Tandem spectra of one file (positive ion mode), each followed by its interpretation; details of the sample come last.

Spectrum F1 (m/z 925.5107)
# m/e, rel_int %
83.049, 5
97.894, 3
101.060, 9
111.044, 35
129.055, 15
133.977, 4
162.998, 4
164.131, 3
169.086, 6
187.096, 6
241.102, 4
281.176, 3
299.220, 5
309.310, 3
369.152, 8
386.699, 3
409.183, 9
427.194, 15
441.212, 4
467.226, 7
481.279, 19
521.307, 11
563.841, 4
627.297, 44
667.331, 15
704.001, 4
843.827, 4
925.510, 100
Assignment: By mass alone: 129.055 C6H9O3+, 111.044 C6H7O2+, 101.060 C5H9O2+, 83.049 C5H7O+. Retention time: 7.3 min.

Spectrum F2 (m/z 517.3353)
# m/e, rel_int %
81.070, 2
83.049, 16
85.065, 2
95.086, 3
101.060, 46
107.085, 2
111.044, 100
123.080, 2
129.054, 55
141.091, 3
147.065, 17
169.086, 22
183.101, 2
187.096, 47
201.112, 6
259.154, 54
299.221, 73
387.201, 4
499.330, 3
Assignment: Best ion formula, uncertain: C27H49O9+. Another ion of the same compound would help confirm this. (p = 0.71). Retention time: 6.5 min.
Peak assignments: m/z 83.049 C5H7O+ | m/z 101.060 C5H9O2+ | m/z 111.044 C6H7O2+ | m/z 129.054 C6H9O3+ | m/z 147.065 C6H11O4+ | m/z 169.086 C9H13O3+ | m/z 187.096 C9H15O4+ | m/z 201.112 C10H17O4+ | m/z 259.154 C13H23O5+ | m/z 299.221 C17H31O4+ | m/z 387.201 C19H31O8+ loss of C8H18O

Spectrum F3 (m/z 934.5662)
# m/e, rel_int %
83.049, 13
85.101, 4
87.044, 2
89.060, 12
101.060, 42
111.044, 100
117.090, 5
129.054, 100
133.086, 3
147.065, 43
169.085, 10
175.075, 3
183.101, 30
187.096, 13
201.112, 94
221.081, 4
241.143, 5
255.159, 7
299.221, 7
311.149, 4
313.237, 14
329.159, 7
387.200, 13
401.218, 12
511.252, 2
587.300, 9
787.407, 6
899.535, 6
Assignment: By mass alone: 147.065 C6H11O4+, 129.054 C6H9O3+, 111.044 C6H7O2+, 101.060 C5H9O2+, 89.060 C4H9O2+, 83.049 C5H7O+. Retention time: 7.4 min.

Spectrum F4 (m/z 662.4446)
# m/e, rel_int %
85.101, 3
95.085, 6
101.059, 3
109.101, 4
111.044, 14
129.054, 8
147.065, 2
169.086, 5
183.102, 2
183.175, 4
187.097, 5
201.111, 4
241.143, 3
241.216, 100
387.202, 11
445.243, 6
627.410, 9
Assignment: By mass alone: 169.086 C9H13O3+, 129.054 C6H9O3+, 111.044 C6H7O2+, 95.085 C7H11+. Candidate ion formulas, none certain: C34H64NO11+ (score 0.24, explains 93%). Retention time: 7.5 min.

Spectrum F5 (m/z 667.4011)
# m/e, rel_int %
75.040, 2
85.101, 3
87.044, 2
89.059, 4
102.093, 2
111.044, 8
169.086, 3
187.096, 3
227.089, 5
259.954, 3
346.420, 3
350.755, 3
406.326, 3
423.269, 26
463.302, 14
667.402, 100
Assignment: By mass alone: 169.086 C9H13O3+, 111.044 C6H7O2+, 89.059 C4H9O2+, 85.101 C6H13+. Retention time: 7.6 min.

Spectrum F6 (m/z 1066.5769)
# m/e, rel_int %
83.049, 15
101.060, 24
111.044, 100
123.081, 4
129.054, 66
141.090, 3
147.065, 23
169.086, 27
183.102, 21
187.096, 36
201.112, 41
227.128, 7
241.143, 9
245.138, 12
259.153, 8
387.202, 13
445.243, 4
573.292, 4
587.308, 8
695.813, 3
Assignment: Tentatively Parillin, CC1CCC2(OC1)OC1CC3C4CCC5CC(OC6OC(COC7OC(CO)C(O)C(O)C7O)C(OC7OC(C)C(O)C(O)C7O)C(O)C6OC6OC(CO)C(O)C(O)C6O)CCC5(C)C4CCC3(C)C1C2C or a related isomer (C51H84O22, [M+NH4]+). (p = 0.51). Retention time: 6.0 min.
Candidates for C51H84O22 [M+NH4]+, with the chance of each: Parillin, CC1CCC2(OC1)OC1CC3C4CCC5CC(OC6OC(COC7OC(CO)C(O)C(O)C7O)C(OC7OC(C)C(O)C(O)C7O)C(O)C6OC6OC(CO)C(O)C(O)C6O)CCC5(C)C4CCC3(C)C1C2C (6%) | CC1=C(CCC(C)COC2OC(CO)C(O)C(O)C2O)OC2CC3C4CCC5CC(OC6OC(CO)C(OC7OC(CO)C(O)C(O)C7O)C(O)C6OC6OC(C)C(O)C(O)C6O)CCC5(C)C4CCC3(C)C12 (5%) | CC1CCC2(OC1)OC1CC3C4CCC5CC(OC6OC(CO)C(OC7OC(CO)C(O)C(O)C7O)C(O)C6OC6OC(CO)C(O)C(O)C6OC6OC(C)C(O)C(O)C6O)CCC5(C)C4CCC3(C)C1C2C (in silico) (4%) | CC1CCC2(OC1)OC1CC3C4CCC5CC(OC6OC(CO)C(OC7OC(CO)C(O)C(O)C7OC7OC(CO)C(O)C(O)C7O)C(O)C6OC6OC(C)C(O)C(O)C6O)CCC5(C)C4CCC3(C)C1C2C (4%) | something else (81%)
Peak assignments: m/z 83.049 C5H7O+ | m/z 101.060 C5H9O2+ | m/z 111.044 C6H7O2+ | m/z 129.054 C6H9O3+ | m/z 147.065 C6H11O4+ | m/z 169.086 C9H13O3+ | m/z 183.102 C10H15O3+ | m/z 187.096 C9H15O4+ | m/z 201.112 C10H17O4+ | m/z 227.128 C12H19O4+ | m/z 241.143 C13H21O4+ | m/z 245.138 C12H21O5+ | m/z 259.153 C13H23O5+ | m/z 387.202 C19H31O8+ | m/z 445.243 C22H37O9+

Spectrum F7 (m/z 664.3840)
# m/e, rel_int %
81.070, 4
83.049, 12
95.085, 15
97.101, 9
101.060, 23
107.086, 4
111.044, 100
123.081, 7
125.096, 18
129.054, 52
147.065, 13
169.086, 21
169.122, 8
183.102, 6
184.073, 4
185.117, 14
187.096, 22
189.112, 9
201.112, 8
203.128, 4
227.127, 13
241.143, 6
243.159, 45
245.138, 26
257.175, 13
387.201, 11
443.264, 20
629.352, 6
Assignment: Candidate ion formulas, none certain: C39H54NO8+ (score 0.56, explains 100%). Top candidate: [M+H]+ of C39H53NO8. Assuming C39H54NO8+: fragment formulas: 443.264 C23H39O8+, 387.201 C19H31O8+, 257.175 C14H25O4+, 245.138 C12H21O5+, 243.159 C13H23O4+, 241.143 C13H21O4+, 227.127 C12H19O4+, 201.112 C10H17O4+, 189.112 C9H17O4+, 187.096 C9H15O4+, 185.117 C10H17O3+, 183.102 C10H15O3+, 169.122 C10H17O2+, 169.086 C9H13O3+, 147.065 C6H11O4+, 129.054 C6H9O3+, 123.081 C8H11O+, 111.044 C6H7O2+, 101.060 C5H9O2+, 97.101 C7H13+, 95.085 C7H11+, 83.049 C5H7O+. Retention time: 6.1 min.

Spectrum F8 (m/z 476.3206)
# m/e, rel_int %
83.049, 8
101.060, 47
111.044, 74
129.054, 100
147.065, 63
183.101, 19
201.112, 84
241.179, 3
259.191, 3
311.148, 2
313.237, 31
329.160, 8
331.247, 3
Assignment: Tentatively 9-[6-(8-carboxyoctoxy)-6-oxohexanoyl]oxynonanoic acid, O=C(O)CCCCCCCCOC(=O)CCCCC(=O)OCCCCCCCCC(=O)O or a related isomer (C24H42O8, [M+NH4]+). (p = 0.52). Retention time: 6.4 min.
Peak assignments: m/z 83.049 C5H7O+ | m/z 101.060 C5H9O2+ | m/z 111.044 C6H7O2+ | m/z 129.054 C6H9O3+ | m/z 147.065 C6H11O4+ | m/z 183.101 C10H15O3+ | m/z 201.112 C10H17O4+ | m/z 313.237 C18H33O4+ loss of C6H13NO4

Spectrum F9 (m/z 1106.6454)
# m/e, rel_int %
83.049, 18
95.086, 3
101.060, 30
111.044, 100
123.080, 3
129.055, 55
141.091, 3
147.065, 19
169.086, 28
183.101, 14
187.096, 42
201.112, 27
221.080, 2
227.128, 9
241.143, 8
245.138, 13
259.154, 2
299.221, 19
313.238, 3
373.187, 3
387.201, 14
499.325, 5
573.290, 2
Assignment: By mass alone: 147.065 C6H11O4+, 129.055 C6H9O3+, 111.044 C6H7O2+, 101.060 C5H9O2+, 83.049 C5H7O+. Retention time: 7.6 min.

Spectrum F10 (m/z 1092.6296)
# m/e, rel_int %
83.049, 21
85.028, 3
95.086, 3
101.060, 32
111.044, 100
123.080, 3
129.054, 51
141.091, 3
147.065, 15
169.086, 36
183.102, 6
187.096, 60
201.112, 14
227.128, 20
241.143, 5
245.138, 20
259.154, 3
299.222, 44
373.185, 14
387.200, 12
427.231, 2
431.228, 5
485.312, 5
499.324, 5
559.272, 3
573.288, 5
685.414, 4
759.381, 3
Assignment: Best ion formula, uncertain: C54H94NO21+. (p = 0.60). Retention time: 7.5 min.
Candidates for C54H90O21 [M+NH4]+, with the chance of each: CC(CCC(OC1OC(C)C(O)C(O)C1OC1OC(CO)C(O)C(O)C1O)C(C)(C)O)C1CCC2(C)C3CC=C4C(CCC(OC5OC(CO)C(C6OC(CO)C(O)C(O)C6O)C(O)C5O)C4(C)C)C3(C)C=CC12C (8%) | CC1OC(OC2C(OC3C(OC4CCC5(C)C(CCC6(C)C5CC=C5C7CC(C)(C)C(OC8OC(C)C(O)C(O)C8O)C(O)C7(C)CCC56C)C4(C)CO)OC(C)C(O)C3O)OC(CO)C(O)C2O)C(O)C(O)C1O (3%) | CC(=CCC(O)C(C)C1CCC2(C)C3CCC4C(C)(C)C(OC5OC(C)C(OC6OC(CO)C(O)C(O)C6O)C(O)C5O)CCC45CC35CCC12C)COC1OC(COC2OC(C)C(O)C(O)C2O)C(O)C(O)C1O (3%) | something else (86%)
Peak assignments: m/z 83.049 C5H7O+ | m/z 101.060 C5H9O2+ | m/z 111.044 C6H7O2+ | m/z 129.054 C6H9O3+ | m/z 147.065 C6H11O4+ | m/z 169.086 C9H13O3+ | m/z 183.102 C10H15O3+ | m/z 187.096 C9H15O4+ | m/z 201.112 C10H17O4+ | m/z 227.128 C12H19O4+ | m/z 241.143 C13H21O4+ | m/z 245.138 C12H21O5+ | m/z 299.222 C17H31O4+ | m/z 373.185 C18H29O8+ | m/z 387.200 C19H31O8+ | m/z 431.228 C21H35O9+ | m/z 485.312 C26H45O8+

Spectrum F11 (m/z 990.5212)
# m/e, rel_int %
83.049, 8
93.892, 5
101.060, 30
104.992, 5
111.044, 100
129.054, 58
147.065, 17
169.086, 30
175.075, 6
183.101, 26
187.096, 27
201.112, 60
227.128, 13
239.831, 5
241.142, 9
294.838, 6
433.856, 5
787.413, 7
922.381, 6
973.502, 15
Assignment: Ion C48H80NO20+, likely [M+NH4]+ of C48H76O20; structure open. (p = 0.90). Retention time: 6.8 min.
Peak assignments: m/z 83.049 C5H7O+ | m/z 101.060 C5H9O2+ | m/z 111.044 C6H7O2+ | m/z 129.054 C6H9O3+ | m/z 147.065 C6H11O4+ | m/z 169.086 C9H13O3+ | m/z 175.075 C11H11O2+ | m/z 183.101 C10H15O3+ | m/z 187.096 C9H15O4+ | m/z 201.112 C10H17O4+ | m/z 227.128 C12H19O4+ | m/z 241.142 C13H21O4+ | m/z 973.502 C48H77O20+ loss of NH3

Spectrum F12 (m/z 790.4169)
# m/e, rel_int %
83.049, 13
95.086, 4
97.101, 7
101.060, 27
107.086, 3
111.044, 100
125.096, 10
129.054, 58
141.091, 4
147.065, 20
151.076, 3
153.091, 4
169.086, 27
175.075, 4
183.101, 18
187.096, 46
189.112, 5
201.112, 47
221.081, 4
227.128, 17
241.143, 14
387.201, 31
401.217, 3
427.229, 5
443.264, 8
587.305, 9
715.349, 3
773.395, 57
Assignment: By mass alone: 169.086 C9H13O3+, 147.065 C6H11O4+, 129.054 C6H9O3+, 111.044 C6H7O2+, 101.060 C5H9O2+, 97.101 C7H13+, 83.049 C5H7O+. Retention time: 6.3 min.

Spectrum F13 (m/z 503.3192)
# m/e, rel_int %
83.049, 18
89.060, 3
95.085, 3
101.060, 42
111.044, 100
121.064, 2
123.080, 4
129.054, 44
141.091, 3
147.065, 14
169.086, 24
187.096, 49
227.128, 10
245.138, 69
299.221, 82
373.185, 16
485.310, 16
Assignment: Candidate ion formulas, none certain: C26H47O9+ (score 0.71, explains 99%). Top candidate: [M+H]+ of C26H46O9. Assuming C26H47O9+: main product ions: 485.310 C26H45O8+, 373.185 C18H29O8+, 299.221 C17H31O4+, 245.138 C12H21O5+, 227.128 C12H19O4+, 187.096 C9H15O4+, 169.086 C9H13O3+, 147.065 C6H11O4+, 129.054 C6H9O3+, 111.044 C6H7O2+, 101.060 C5H9O2+, 83.049 C5H7O+. Retention time: 6.5 min.

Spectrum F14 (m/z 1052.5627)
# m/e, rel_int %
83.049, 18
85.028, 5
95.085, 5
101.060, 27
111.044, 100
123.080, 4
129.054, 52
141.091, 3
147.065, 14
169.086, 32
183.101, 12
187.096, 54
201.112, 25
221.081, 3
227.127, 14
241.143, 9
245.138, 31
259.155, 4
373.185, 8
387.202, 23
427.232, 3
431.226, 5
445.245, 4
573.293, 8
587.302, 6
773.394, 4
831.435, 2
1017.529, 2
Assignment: Ion C50H86NO22+, likely [M+NH4]+ of C50H82O22; structure open. (p = 0.86). Retention time: 6.0 min.
Peak assignments: m/z 83.049 C5H7O+ | m/z 85.028 C4H5O2+ | m/z 95.085 C7H11+ | m/z 101.060 C5H9O2+ | m/z 111.044 C6H7O2+ | m/z 123.080 C8H11O+ | m/z 129.054 C6H9O3+ | m/z 147.065 C6H11O4+ | m/z 169.086 C9H13O3+ | m/z 183.101 C10H15O3+ | m/z 187.096 C9H15O4+ | m/z 201.112 C10H17O4+ | m/z 227.127 C12H19O4+ | m/z 241.143 C13H21O4+ | m/z 245.138 C12H21O5+ | m/z 373.185 C18H29O8+ | m/z 387.202 C19H31O8+ | m/z 431.226 C21H35O9+ | m/z 773.394 C38H61O16+

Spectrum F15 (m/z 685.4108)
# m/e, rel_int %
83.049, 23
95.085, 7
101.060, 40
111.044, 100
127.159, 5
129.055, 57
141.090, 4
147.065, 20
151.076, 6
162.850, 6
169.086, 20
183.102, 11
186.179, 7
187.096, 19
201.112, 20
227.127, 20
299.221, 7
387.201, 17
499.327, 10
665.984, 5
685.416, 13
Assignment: By mass alone: 169.086 C9H13O3+, 129.055 C6H9O3+, 111.044 C6H7O2+, 101.060 C5H9O2+, 95.085 C7H11+, 83.049 C5H7O+. Retention time: 7.0 min.

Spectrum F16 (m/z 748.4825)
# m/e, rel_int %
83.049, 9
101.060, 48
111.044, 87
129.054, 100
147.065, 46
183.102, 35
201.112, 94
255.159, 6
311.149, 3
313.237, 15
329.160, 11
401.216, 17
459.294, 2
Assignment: Ion C38H70NO13+, likely [M+NH4]+ of C38H66O13; structure open. (p = 0.81). Retention time: 7.1 min.
Peak assignments: m/z 83.049 C5H7O+ | m/z 101.060 C5H9O2+ | m/z 111.044 C6H7O2+ | m/z 129.054 C6H9O3+ | m/z 147.065 C6H11O4+ | m/z 183.102 C10H15O3+ | m/z 201.112 C10H17O4+ | m/z 255.159 C14H23O4+ | m/z 313.237 C18H33O4+ | m/z 329.160 C16H25O7+ | m/z 401.216 C20H33O8+

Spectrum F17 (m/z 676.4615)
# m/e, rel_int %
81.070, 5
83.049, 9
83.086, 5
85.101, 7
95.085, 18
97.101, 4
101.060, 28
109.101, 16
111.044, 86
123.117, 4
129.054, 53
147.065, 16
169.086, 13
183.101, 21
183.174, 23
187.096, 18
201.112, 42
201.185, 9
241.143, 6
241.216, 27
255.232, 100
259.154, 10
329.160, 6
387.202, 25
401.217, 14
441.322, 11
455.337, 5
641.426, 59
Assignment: Best ion formula, uncertain: C35H66NO11+. (p = 0.60). Retention time: 7.7 min.
Peak assignments: m/z 81.070 C6H9+ | m/z 83.049 C5H7O+ | m/z 83.086 C6H11+ | m/z 85.101 C6H13+ | m/z 95.085 C7H11+ | m/z 101.060 C5H9O2+ | m/z 109.101 C8H13+ | m/z 111.044 C6H7O2+ | m/z 123.117 C9H15+ | m/z 129.054 C6H9O3+ | m/z 147.065 C6H11O4+ | m/z 169.086 C9H13O3+ | m/z 183.101 C10H15O3+ | m/z 183.174 C12H23O+ | m/z 187.096 C9H15O4+ | m/z 201.112 C10H17O4+ | m/z 201.185 C12H25O2+ | m/z 241.143 C13H21O4+ | m/z 241.216 C15H29O2+ | m/z 255.232 C16H31O2+ | m/z 259.154 C13H23O5+ | m/z 387.202 C19H31O8+ | m/z 401.217 C20H33O8+ | m/z 441.322 C25H45O6+ | m/z 455.337 C26H47O6+ | m/z 641.426 C35H61O10+ loss of H2O + NH3

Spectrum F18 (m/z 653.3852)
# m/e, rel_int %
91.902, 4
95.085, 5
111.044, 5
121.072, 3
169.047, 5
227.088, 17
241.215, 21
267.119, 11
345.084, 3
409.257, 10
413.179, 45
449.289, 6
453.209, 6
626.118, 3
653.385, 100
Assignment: Ion C33H58NaO11+, likely [M+Na]+ of C33H58O11; structure open. (p = 0.88). Retention time: 7.5 min.
Peak assignments: m/z 95.085 C7H11+ | m/z 111.044 C6H7O2+ | m/z 169.047 C6H10NaO4+ | m/z 227.088 C9H16NaO5+ | m/z 241.215 C15H29O2+ | m/z 267.119 C12H20NaO5+ | m/z 409.257 C23H37O6+ | m/z 449.289 C26H41O6+ | m/z 453.209 C21H34NaO9+ | m/z 653.385 precursor

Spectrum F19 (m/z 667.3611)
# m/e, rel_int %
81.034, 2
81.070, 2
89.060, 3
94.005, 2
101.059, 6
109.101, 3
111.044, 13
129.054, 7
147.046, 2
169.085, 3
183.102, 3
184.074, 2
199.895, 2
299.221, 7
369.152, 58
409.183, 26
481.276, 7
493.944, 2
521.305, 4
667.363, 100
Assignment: By mass alone: 129.054 C6H9O3+, 111.044 C6H7O2+, 101.059 C5H9O2+. Retention time: 6.8 min.

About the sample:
Study organism: Homo sapiens
Acquired on: Q Exactive
Preparation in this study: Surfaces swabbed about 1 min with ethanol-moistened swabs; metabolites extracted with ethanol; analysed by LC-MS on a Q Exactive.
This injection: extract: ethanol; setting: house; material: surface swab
Title: Homechem LCMS data
Accession: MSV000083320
